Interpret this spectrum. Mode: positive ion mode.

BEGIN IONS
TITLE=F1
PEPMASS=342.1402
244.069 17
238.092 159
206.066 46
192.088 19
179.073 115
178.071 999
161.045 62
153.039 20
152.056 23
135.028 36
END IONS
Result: Not annotated. Eluted at 104 s.

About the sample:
Organism or sample type: Homo sapiens
Mass spectrometer: maXis
Preparation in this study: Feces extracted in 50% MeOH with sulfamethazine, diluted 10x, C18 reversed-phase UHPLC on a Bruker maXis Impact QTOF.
Run details: treatment: no buffer; method: C18 RP-UHPLC, Bruker maXis Impact; clinical group: HIV infection with opioid and methamphetamine addiction; extract: 50% methanol; material: feces
Title: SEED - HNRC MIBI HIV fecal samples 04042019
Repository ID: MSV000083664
